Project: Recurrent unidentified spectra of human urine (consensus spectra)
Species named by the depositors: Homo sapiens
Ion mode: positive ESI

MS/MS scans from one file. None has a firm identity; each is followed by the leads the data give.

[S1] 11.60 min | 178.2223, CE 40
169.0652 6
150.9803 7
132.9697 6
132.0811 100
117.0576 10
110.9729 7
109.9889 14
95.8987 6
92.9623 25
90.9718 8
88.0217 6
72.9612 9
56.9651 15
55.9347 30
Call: Unassigned.

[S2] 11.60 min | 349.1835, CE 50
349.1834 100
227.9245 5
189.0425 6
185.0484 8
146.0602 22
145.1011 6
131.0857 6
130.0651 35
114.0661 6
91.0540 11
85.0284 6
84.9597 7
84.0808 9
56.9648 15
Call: Fragments with one fitting formula: 145.1011 C11H13+, 131.0857 C10H11+, 130.0651 C9H8N+, 114.0661 C4H8N3O+, 91.0540 C7H7+, 85.0284 C4H5O2+, 84.0808 C5H10N+. Often a marker: 130.0651 (indole methylene), 91.0540 (benzyl or tropylium), 84.0808 (lysine or pipecolate immonium); isomers are possible.

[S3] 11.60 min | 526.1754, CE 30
526.1746 13 C20H32NO15+ precursor
350.1626 2
350.1426 6
214.1441 7 C11H20NO3+
196.1337 100 C11H18NO2+
182.1180 18 C10H16NO2+
179.0165 8
168.1022 2
151.0394 2
151.0216 6
137.0059 7
136.0760 2
114.0663 1
82.0652 2
Call: Best ion formula, uncertain: C20H32NO15+. This ion alone may not settle the call.

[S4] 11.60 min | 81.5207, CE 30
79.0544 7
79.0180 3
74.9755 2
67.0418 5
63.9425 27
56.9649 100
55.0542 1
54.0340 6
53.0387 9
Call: No annotation.

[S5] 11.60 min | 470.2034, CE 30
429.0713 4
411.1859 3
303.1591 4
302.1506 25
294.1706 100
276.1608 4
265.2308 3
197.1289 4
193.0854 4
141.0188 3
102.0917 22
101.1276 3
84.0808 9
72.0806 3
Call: Precursor loses C6H8O6 to 294.1706. Fragments with one fitting formula: 102.0917 C5H12NO+, 84.0808 C5H10N+.

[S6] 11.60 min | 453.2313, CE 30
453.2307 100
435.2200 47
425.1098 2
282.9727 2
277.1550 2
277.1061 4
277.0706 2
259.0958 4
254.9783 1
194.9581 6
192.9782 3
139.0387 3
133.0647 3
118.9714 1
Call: Precursor loses H2O to 435.2200. Fragments with one fitting formula: 133.0647 C9H9O+.

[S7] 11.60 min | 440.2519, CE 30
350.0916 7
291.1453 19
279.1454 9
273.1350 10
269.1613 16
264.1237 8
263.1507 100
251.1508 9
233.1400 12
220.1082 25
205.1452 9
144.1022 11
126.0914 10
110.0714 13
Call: Tentative formulas, best first: C20H34N5O6+ (85% of fragment height). Fragments with one fitting formula: 144.1022 C7H14NO2+, 126.0914 C7H12NO+, 110.0714 C5H8N3+.

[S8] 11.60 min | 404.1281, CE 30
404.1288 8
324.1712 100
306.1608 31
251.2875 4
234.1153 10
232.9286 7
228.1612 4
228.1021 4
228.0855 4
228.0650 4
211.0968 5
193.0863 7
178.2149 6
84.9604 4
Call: Tentative formulas, best first: C19H22N3O5S+ (57% of fragment height). Top candidate: [M+H]+ of C19H21N3O5S. Assuming C19H22N3O5S+: assigned ions: 324.1712 C19H22N3O2+, 306.1608 C19H20N3O+, 228.0855 C14H14NS+, 211.0968 C11H15O4+, 193.0863 C11H13O3+. Precursor loses SO3 to 324.1712.

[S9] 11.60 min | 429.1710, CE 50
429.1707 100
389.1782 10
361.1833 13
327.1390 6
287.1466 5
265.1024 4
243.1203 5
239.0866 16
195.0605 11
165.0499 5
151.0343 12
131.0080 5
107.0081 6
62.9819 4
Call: Unknown.

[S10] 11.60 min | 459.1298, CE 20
459.1301 2 C16H23N6O8S+ precursor
340.0714 2
327.0874 100 C11H15N6O4S+ loss of C5H8O4
314.0922 6 C11H16N5O4S+ loss of C5H7NO4
208.0290 21 C7H6N5OS+
182.0497 9 C6H8N5S+
Call: Likely formula C16H22N6O8S ([M+H]+, ion C16H23N6O8S+). Likely class: Purine nucleosides.
Structure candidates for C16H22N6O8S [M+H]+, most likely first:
  CSc1nc(NC(=O)NC(C(=O)O)C(C)O)c2ncn(C3OC(CO)C(O)C3O)c2n1 (0.49)
  none of these (0.51)

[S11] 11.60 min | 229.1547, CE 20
229.1547 100 C11H21N2O3+ precursor
206.0124 1
205.9895 1
170.0811 1 C8H12NO3+ loss of C3H9N
142.0862 3 C7H12NO2+ loss of C4H9NO
70.0651 1 C4H8N+ loss of C7H13NO3
60.0806 1 C3H10N+ loss of C8H11NO3
Call: [M]+ of C11H21N2O3; best candidate, uncertain: Tmap, CC(C(=O)N1CCCC1C(=O)[O-])[N+](C)(C)C. Likely class: Carboxylic acids and derivatives.
Structure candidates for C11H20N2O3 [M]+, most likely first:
  Tmap, CC(C(=O)N1CCCC1C(=O)[O-])[N+](C)(C)C (0.68)
  none of these (0.32)

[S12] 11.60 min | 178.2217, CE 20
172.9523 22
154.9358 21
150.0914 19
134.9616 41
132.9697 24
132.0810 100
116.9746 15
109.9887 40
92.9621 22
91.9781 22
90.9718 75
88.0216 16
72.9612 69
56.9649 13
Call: No confident match or formula.

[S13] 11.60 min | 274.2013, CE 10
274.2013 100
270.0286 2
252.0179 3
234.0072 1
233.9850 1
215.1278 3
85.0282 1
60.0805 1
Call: Precursor loses C3H9N to 215.1278. Fragments with one fitting formula: 85.0282 C4H5O2+, 60.0805 C3H10N+. Often a marker: 85.0282 (the acylcarnitine marker); isomers are possible.

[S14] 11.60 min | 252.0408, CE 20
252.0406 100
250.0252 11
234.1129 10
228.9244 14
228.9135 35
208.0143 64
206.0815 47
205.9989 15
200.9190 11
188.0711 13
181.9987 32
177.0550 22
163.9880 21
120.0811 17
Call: Precursor loses C2H6O to 205.9989. Fragments with one fitting formula: 120.0811 C8H10N+. Often a marker: 120.0811 (phenylalanine immonium); isomers are possible.

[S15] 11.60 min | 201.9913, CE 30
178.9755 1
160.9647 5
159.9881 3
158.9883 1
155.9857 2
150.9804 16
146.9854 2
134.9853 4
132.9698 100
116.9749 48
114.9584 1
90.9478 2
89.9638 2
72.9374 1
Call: Likely inorganic or metal-containing ion.

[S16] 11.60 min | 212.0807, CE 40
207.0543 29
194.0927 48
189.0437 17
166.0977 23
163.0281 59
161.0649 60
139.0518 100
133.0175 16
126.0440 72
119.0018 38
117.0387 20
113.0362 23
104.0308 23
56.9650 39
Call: Unassigned.

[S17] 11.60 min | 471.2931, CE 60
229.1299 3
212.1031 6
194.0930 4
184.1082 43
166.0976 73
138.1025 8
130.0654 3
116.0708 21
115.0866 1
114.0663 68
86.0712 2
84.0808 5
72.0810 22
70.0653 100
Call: Tentative formulas, best first: C21H39N6O6+ (98% of fragment height). Fragments with one fitting formula: 166.0976 C8H12N3O+, 138.1025 C7H12N3+, 116.0708 C5H10NO2+, 114.0663 C4H8N3O+, 72.0810 C4H10N+, 70.0653 C4H8N+. Often a marker: 70.0653 (proline immonium); isomers are possible.

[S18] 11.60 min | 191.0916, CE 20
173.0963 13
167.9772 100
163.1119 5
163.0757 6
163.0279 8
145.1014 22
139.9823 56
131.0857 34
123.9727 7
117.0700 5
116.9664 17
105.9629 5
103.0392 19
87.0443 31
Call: Best ion formula, uncertain: C8H15O5+. The call may need more than this one scan. Some main peaks are unassigned, so the spectrum may be mixed.

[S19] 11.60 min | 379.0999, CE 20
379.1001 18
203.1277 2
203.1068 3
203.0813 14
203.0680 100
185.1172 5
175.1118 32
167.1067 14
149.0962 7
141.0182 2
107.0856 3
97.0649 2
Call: Tentative formulas, best first: C14H23N2O6S2+ (100% of fragment height); C16H20NaO9+ (89% of fragment height). Precursor loses C6H8O6 to 203.0680. Fragments with one fitting formula: 149.0962 C10H13O+.

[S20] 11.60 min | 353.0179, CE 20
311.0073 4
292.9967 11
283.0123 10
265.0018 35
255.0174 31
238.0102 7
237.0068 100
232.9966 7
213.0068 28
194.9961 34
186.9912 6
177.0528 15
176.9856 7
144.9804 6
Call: Likely metal adduct ion.

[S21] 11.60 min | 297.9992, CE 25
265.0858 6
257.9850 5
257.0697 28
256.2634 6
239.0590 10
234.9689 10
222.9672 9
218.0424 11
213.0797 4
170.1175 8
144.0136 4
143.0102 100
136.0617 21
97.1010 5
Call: Precursor loses SO3 to 218.0424. Fragments with one fitting formula: 97.1010 C7H13+.

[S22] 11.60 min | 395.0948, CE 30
331.9748 7
309.1119 17
291.1013 8
288.0550 6
252.0176 9
245.0368 7
237.0071 4
220.0661 7
219.0625 100 C10H12NaO4+ loss of C6H8O6
218.1173 14
203.1097 11
199.0210 23 C6H8NaO6+ loss of C10H12O4
181.0104 8 C6H6NaO5+
177.0544 6 C10H9O3+
Call: Likely formula C16H20O10 ([M+Na]+, ion C16H20NaO10+).

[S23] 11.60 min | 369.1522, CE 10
369.1519 100 C16H26NaO8+ precursor
334.0920 4
199.0213 1 C6H8NaO6+ loss of C10H18O2
193.1200 8 C10H18NaO2+ loss of C6H8O6
Call: Likely formula C16H26O8 ([M+Na]+, ion C16H26NaO8+).

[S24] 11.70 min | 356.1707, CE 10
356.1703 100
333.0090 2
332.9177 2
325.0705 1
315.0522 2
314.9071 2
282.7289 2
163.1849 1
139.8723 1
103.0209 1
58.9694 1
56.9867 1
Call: Ion formula C17H26NO7+; adduct and structure open. A better scan would help confirm this.

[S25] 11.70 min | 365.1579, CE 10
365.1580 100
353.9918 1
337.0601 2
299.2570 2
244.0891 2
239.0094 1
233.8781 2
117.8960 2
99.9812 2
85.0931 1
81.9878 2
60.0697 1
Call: Ion formula C14H30KO8+; adduct and structure open. This ion alone may not settle the call.

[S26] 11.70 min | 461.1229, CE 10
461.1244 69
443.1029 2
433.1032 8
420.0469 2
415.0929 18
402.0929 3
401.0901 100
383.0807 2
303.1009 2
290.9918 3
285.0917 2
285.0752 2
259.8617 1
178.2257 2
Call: Tentative formulas, best first: C18H25N2O10S+ (65% of fragment height).

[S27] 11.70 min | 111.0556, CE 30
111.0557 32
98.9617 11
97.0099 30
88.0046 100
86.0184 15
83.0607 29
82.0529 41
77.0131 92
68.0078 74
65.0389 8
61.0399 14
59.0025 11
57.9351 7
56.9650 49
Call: Best ion formula, uncertain: C5H7N2O+. The call may need more than this one scan. Some main peaks are unassigned, so the spectrum may be mixed.

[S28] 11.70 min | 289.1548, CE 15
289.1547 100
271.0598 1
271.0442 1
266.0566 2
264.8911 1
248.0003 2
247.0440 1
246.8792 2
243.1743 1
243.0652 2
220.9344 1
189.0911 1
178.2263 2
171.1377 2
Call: Best ion formula, uncertain: C16H21N2O3+. A better scan would help confirm this.

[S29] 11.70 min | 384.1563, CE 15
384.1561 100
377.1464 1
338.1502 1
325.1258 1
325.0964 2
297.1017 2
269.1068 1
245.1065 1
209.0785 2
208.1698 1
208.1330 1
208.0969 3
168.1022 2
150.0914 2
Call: Precursor loses CH2O2 to 338.1502. Fragments with one fitting formula: 168.1022 C9H14NO2+, 150.0914 C9H12NO+.
